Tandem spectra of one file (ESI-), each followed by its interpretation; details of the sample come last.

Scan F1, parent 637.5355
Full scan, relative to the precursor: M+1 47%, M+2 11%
very strong (above 50% of base peak): 637.5353 [precursor] | medium (4-15%): 106.0425 [C7H6O-•] 107.0504 [C7H7O-] | weak (below 4%): 93.0346 119.0504 [C8H7O-] 143.0499 [C10H7O-] 147.0822 [C10H11O-] 159.0818 [C11H11O-] 577.5296
-> Likely 2-octaprenylphenol, CC(C)=CCCC(C)=CCCC(C)=CCCC(C)=CCCC(C)=CCCC(C)=CCCC(C)=CCCC(C)=CCc1ccccc1O (C46H70O, [M-H]-). Likely class: Prenol lipids. RT = 43 s CE 77.
Possible structures for C46H70O [M-H]- (probability): 2-octaprenylphenol, CC(C)=CCCC(C)=CCCC(C)=CCCC(C)=CCCC(C)=CCCC(C)=CCCC(C)=CCCC(C)=CCc1ccccc1O, p=0.72; none of these, p=0.28

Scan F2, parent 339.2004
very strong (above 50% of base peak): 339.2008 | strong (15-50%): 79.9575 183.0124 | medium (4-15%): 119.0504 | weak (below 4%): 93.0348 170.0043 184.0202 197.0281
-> Reads as calcium adduct ion (CaC13H35N2O3S-). The spectrum may be mixed. RT = 42 s CE 77.

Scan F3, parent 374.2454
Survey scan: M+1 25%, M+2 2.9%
very strong (above 50% of base peak): 374.2456 [precursor] | weak (below 4%): 232.1094 [C12H14N3O2-] 289.1798 [C16H23N3O2-•] 290.1871 [C16H24N3O2-] 316.1671 [C17H22N3O3-]
-> Tentatively CC(C)(C)C(=O)Nc1cc(NC(=O)C(C)(C)C)cc(NC(=O)C(C)(C)C)c1 (C21H33N3O3, [M-H]-). Likely class: Benzene and substituted derivatives. RT = 48 s CE 77.
Possible structures for C21H33N3O3 [M-H]- (probability): CC(C)(C)C(=O)Nc1cc(NC(=O)C(C)(C)C)cc(NC(=O)C(C)(C)C)c1, p=0.55; none of these, p=0.45

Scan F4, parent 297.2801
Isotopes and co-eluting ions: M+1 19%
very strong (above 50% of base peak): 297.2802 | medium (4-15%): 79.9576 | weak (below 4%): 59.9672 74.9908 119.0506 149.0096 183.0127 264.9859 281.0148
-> Ion formula C19H37O2-; adduct and structure open. RT = 43 s CE 77.

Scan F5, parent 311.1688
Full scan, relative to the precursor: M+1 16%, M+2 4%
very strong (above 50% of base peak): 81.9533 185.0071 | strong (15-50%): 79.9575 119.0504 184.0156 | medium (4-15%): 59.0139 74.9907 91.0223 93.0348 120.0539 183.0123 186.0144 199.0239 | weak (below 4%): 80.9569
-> Ion formula C17H27O3S-; adduct and structure open. A better scan would help confirm this. Much of the strong signal is not assigned to this ion. RT = 47 s CE 77.

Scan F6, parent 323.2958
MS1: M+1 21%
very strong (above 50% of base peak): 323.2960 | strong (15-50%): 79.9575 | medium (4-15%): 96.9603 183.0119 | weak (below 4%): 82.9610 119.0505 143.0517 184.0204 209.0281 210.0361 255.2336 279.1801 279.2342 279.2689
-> Ion C21H39O2-, likely [M-H]- of C21H40O2; structure open. RT = 47 s CE 77.

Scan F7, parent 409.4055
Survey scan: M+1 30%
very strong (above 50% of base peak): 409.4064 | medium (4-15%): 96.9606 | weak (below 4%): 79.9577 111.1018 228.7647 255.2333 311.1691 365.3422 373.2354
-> Ion formula probably C27H53O2-. RT = 45 s CE 77.

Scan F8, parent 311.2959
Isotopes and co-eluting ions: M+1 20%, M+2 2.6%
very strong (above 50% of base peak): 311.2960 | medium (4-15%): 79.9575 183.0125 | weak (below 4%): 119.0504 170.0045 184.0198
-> Ion C20H39O2-, likely [M-H]- of C20H40O2; structure open. RT = 43 s CE 77.

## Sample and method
Instrument: Thermo Orbitrap Exploris 240
This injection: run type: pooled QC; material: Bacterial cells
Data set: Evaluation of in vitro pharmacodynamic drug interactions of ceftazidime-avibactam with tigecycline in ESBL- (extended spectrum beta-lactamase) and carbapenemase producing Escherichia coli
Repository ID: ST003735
